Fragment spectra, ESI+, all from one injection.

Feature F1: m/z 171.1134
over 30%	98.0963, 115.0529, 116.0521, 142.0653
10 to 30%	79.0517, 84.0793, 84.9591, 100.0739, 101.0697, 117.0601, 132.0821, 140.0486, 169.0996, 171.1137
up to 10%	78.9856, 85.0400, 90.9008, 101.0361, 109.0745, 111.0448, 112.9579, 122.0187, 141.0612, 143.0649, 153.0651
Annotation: Tentative composition C8H15N2O2+. Some main peaks are unassigned, so the spectrum may be mixed. Retention 124 s.

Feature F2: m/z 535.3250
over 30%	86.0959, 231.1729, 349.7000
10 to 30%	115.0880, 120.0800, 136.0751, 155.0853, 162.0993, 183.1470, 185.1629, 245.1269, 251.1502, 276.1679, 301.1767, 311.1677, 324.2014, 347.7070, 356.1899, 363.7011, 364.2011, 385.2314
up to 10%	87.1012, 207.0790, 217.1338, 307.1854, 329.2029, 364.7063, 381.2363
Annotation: By mass alone: 155.0853 C12H11+, 120.0800 C8H10N+, 86.0959 C5H12N+. Commonly read as 86.0959 (leucine or isoleucine immonium), though other structures fit. Retention 186 s.

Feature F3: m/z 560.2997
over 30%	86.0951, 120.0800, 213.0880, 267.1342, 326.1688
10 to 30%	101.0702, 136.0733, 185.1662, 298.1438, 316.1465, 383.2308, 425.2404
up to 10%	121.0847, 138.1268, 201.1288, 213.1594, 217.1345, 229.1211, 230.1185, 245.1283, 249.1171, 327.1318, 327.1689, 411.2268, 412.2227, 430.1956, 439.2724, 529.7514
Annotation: By mass alone: 138.1268 C9H16N+, 120.0800 C8H10N+, 101.0702 C4H9N2O+. Commonly read as 120.0800 (phenylalanine immonium), though other structures fit. Retention 190 s.

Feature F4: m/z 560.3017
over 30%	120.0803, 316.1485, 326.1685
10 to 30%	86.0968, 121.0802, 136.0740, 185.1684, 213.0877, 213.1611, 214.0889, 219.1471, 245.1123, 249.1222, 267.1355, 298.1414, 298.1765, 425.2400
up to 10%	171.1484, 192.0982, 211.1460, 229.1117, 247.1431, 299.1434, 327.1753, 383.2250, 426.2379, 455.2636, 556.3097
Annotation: By mass alone: 120.0803 C8H10N+, 86.0968 C5H12N+. Commonly read as 120.0803 (phenylalanine immonium), 86.0968 (leucine or isoleucine immonium), though other structures fit. Retention 190 s.

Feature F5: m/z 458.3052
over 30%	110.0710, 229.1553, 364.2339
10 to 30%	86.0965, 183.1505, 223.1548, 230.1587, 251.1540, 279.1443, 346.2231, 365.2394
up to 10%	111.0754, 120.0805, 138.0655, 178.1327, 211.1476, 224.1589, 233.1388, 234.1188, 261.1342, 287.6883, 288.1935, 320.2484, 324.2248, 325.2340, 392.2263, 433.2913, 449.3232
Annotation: By mass alone: 138.0655 C6H8N3O+, 86.0965 C5H12N+. Retention 196 s.

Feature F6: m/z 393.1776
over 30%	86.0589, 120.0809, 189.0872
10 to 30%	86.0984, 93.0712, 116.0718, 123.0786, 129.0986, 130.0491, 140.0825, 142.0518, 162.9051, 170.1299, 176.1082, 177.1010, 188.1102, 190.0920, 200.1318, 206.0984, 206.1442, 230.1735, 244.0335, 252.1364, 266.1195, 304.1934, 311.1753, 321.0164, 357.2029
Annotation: Tentative composition C18H25N4O6+. Retention 127 s.
Assigned peaks: 86.0589 C4H8NO+ | 120.0809 C8H10N+ | 123.0786 C6H9N3+• | 130.0491 C5H8NO3+ | 142.0518 C9H6N2+• | 177.1010 C10H13N2O+ | 189.0872 C7H13N2O4+

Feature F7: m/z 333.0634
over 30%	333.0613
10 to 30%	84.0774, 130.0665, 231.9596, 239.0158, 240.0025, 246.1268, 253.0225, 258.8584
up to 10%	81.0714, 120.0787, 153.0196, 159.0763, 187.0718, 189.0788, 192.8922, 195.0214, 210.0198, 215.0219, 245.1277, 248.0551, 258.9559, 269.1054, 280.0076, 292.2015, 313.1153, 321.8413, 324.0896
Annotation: Composition C12H14N4NaO4S+; not identified further. This ion alone may not settle the call. Retention 202 s.

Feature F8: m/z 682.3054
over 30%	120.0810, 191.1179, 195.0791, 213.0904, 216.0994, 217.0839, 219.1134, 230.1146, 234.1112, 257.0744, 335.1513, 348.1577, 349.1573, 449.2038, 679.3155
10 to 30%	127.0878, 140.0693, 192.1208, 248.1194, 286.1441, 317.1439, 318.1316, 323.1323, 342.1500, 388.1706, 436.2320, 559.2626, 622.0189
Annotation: By mass alone: 120.0810 C8H10N+. Commonly read as 120.0810 (phenylalanine immonium), though other structures fit. Retention 131 s.

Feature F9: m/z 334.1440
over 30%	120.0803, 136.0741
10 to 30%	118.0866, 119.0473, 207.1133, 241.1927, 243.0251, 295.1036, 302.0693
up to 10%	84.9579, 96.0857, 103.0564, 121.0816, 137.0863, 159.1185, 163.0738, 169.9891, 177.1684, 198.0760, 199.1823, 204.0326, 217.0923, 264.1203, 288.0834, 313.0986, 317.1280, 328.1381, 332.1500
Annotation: Ion C21H20NO3+, likely [M+H]+ of C21H19NO3; structure open. Some main peaks are unassigned, so the spectrum may be mixed. Retention 180 s.

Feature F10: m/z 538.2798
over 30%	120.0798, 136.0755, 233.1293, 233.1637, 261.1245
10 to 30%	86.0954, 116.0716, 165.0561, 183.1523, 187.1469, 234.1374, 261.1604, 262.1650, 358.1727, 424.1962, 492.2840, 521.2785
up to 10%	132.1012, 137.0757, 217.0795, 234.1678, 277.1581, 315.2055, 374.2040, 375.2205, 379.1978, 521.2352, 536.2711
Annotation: By mass alone: 120.0798 C8H10N+, 86.0954 C5H12N+. Commonly read as 120.0798 (phenylalanine immonium), though other structures fit. Retention 202 s.

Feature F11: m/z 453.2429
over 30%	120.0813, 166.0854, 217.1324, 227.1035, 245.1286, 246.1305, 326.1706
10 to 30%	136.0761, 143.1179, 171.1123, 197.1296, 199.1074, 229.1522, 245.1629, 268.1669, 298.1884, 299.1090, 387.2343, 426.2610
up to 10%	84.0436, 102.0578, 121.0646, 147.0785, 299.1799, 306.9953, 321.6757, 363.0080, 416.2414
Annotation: By mass alone: 143.1179 C7H15N2O+, 136.0761 C8H10NO+, 120.0813 C8H10N+, 84.0436 C4H6NO+. Commonly read as 120.0813 (phenylalanine immonium), though other structures fit. Retention 191 s.

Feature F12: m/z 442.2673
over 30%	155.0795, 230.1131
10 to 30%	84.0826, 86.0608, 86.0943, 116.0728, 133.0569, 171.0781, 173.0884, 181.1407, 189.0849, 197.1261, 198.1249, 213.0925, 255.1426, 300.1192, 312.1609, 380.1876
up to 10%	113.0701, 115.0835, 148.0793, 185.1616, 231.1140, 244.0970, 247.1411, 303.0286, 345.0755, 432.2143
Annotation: Ion C20H36N5O6+, likely [M+H]+ of C20H35N5O6; structure open. A better scan would help confirm this. Retention 129 s.
Assigned peaks: 86.0608 C4H8NO+ | 113.0701 C5H9N2O+ | 155.0795 C5H9N5O+• | 171.0781 C10H9N3+• | 197.1261 C8H15N5O+• | 230.1131 C9H16N3O4+ | 300.1192 C12H18N3O6+
Chance of each structure for C20H35N5O6 [M+H]+: CC(C)CC(N)C(=O)NC(C(=O)N1CCCC1C(=O)NC(CC(N)=O)C(=O)O)C(C)C (in silico) 8% | CCC(C)C(N)C(=O)NC(C(=O)N1CCCC1C(=O)NC(CC(N)=O)C(=O)O)C(C)C (in silico) 5% | other 87%

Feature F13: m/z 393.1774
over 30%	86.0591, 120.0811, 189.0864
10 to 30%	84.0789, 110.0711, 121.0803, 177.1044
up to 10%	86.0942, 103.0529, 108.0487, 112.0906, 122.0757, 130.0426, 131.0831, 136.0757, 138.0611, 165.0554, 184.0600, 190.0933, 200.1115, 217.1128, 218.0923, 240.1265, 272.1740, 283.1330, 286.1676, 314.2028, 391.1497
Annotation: Tentative composition C18H25N4O6+. Retention 131 s.
Assigned peaks: 86.0591 C4H8NO+ | 110.0711 C5H8N3+ | 120.0811 C8H10N+ | 136.0757 C8H10NO+ | 184.0600 C8H10NO4+ | 189.0864 C7H13N2O4+ | 218.0923 C11H12N3O2+ | 272.1740 C16H22N3O+

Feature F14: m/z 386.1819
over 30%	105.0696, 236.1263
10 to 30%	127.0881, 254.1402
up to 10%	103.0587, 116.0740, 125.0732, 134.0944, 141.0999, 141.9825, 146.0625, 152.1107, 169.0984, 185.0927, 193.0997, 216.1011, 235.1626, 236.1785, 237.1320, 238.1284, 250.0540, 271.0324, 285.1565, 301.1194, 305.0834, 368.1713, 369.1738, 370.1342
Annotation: Tentative composition C18H28NO8+. A better scan would help confirm this. Retention 127 s.
Assigned peaks: 105.0696 C8H9+ | 193.0997 C15H13+ | 236.1263 C13H18NO3+ | 250.0540 C8H12NO8+ | 368.1713 C18H26NO7+ loss of H2O

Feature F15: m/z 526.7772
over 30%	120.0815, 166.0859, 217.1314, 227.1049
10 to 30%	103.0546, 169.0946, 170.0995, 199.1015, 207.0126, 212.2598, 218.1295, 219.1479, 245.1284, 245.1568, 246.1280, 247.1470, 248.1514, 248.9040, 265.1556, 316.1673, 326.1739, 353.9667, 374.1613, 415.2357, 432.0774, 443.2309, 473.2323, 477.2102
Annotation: By mass alone: 103.0546 C8H7+. Retention 211 s.

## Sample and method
Source given for the study: multiple bacteria species
MS platform: maXis
Medium: fecal culture medium with bile salts
Time: 72 h anaerobic incubation
Method: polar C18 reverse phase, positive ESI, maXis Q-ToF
Material: bacterial culture
Strain: Clostridium sp. 7_2_43FAA
Extract: methanol
Project: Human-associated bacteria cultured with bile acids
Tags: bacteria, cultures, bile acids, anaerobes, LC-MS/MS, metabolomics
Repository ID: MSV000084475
